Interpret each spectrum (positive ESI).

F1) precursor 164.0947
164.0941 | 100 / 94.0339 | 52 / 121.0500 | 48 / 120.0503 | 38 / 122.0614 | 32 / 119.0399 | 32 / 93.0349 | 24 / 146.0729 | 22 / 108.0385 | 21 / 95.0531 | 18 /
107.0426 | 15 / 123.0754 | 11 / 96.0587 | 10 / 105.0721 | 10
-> Ion formula probably C7H10N5+. Much of the strong signal is not assigned to this ion. Retention 122 s.

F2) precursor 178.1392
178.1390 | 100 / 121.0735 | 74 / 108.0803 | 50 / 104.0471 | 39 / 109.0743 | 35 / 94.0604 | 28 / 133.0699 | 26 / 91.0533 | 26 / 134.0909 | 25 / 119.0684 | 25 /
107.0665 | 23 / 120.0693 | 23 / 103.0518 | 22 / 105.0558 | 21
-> No confident formula. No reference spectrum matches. Retention 125 s.

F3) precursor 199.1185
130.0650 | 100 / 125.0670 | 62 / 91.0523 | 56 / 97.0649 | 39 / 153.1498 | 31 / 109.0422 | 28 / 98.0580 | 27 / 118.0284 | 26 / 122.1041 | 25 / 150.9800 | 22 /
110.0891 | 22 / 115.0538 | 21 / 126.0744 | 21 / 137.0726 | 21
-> No confident formula. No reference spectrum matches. Retention 132 s.

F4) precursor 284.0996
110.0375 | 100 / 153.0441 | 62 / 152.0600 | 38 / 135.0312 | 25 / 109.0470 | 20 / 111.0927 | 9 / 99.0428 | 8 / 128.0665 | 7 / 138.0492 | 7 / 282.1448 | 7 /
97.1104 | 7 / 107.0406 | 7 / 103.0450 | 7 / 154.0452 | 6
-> [M+H]+ of C10H13N5O5; best candidate, uncertain: Guanosine, Nc1nc2c(ncn2C2OC(CO)C(O)C2O)c(=O)[nH]1. Likely class: Purine nucleosides. Retention 163 s.
Chance of each structure for C10H13N5O5 [M+H]+: 58% Guanosine, Nc1nc2c(ncn2C2OC(CO)C(O)C2O)c(=O)[nH]1; 4% Nc1nc2c(ncn2C2(O)CC(O)C(CO)O2)c(=O)[nH]1; 3% 2-amino-9-(3,4,5-trihydroxyoxan-2-yl)-1H-purin-6-one, Nc1nc2c(ncn2C2OCC(O)C(O)C2O)c(=O)[nH]1; 3% Crotonoside, Nc1nc(O)nc2c1ncn2C1OC(CO)C(O)C1O; 32% not listed
Peak assignments: m/z 135.0312 C5H3N4O+; m/z 111.0927 C6H11N2+

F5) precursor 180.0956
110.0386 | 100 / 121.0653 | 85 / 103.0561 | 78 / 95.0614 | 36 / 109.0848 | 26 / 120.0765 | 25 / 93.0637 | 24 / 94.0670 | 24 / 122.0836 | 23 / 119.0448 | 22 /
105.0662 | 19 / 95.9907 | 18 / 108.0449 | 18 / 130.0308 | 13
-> No confident formula. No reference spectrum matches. Retention 176 s.

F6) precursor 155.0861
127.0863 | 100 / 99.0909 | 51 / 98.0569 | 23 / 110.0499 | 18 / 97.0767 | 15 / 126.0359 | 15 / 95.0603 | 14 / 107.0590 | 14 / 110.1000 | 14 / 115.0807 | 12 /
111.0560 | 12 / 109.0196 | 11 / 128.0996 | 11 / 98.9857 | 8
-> No confident formula. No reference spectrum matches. Retention 183 s.

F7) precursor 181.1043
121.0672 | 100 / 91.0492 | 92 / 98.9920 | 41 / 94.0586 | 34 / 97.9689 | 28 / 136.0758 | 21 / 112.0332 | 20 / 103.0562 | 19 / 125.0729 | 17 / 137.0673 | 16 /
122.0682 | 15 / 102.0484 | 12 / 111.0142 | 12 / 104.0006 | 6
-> Mass differences fit C6H6 to 103.0562. No confident formula. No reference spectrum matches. Retention 185 s.

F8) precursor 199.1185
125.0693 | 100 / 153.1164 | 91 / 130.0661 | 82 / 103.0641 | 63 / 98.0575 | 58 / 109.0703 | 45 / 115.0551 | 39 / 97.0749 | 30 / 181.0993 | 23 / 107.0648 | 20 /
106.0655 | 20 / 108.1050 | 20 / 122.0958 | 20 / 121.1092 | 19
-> No confident formula. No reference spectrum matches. Retention 212 s.

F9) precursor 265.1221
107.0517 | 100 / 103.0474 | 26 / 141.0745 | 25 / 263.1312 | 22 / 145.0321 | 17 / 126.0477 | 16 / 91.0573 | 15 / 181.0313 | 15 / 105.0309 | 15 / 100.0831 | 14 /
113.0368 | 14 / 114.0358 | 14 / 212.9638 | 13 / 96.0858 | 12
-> Ion formula probably C13H17N2O4+. This scan alone may not settle the call. Much of the strong signal is not assigned to this ion. Retention 232 s.

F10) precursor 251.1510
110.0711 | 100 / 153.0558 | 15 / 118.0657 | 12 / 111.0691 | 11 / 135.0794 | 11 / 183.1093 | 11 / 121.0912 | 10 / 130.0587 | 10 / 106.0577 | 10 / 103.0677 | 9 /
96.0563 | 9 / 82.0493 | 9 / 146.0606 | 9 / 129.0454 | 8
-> Formula candidates: C11H23O6+ (score 0.11, explains 39%). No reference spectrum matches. Retention 241 s.

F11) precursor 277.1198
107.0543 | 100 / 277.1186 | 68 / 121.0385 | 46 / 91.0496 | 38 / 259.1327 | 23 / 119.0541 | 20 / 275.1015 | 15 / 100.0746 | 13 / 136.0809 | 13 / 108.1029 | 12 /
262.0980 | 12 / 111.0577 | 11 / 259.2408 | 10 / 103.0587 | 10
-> Ion formula probably C14H17N2O4+. This scan alone may not settle the call. Retention 248 s.

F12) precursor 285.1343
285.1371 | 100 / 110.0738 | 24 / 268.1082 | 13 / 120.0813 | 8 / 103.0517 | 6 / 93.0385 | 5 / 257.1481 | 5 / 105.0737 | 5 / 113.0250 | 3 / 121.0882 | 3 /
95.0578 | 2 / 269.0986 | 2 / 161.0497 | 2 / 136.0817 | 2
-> Ion formula probably C15H17N4O2+. Likely class: Carboxylic acids and derivatives. Retention 255 s.
Chance of each structure: 30% Phe-his, NC(Cc1ccccc1)C(=O)NC(Cc1cnc[nH]1)C(=O)O as [M+H-H2O]+; 30% CYCLO(-HIS-PHE), O=C1NC(Cc2cnc[nH]2)C(=O)NC1Cc1ccccc1 as [M+H]+; 40% not listed
Peak assignments: m/z 285.1371 precursor; m/z 268.1082 C15H14N3O2+; m/z 120.0813 C8H10N+; m/z 103.0517 C3H7N2O2+

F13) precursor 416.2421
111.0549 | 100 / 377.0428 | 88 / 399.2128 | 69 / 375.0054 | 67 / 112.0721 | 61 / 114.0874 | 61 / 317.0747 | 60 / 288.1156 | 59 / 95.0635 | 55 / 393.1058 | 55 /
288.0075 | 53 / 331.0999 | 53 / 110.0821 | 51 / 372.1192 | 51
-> Mass differences fit NH3 to 399.2128. No confident formula. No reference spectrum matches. Retention 269 s.

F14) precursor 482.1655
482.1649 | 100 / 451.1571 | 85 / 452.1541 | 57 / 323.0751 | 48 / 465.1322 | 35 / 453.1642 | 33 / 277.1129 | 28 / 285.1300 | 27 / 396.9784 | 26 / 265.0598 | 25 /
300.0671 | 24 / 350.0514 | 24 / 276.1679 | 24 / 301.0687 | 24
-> Mass differences fit CH2O to 452.1541. Formula candidates: C20H29NNaO11+ (score 0.17, explains 91%). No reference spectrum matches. Retention 270 s.

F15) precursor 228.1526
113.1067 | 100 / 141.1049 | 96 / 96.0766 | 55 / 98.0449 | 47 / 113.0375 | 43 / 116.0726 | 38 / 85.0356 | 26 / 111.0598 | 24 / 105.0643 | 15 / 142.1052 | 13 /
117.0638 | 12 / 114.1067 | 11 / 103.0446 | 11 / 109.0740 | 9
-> Low-mass fragments fit 113.1067 C6H13N2+. No confident formula. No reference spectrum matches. Retention 277 s.

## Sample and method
Organism or sample type: Micromonospora aurantiaca
MS platform: micrOTOF-Q II
Preparation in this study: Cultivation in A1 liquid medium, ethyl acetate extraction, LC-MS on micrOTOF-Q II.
Medium: A1 liquid medium
Extract: ethyl acetate
Material: culture extract
Title: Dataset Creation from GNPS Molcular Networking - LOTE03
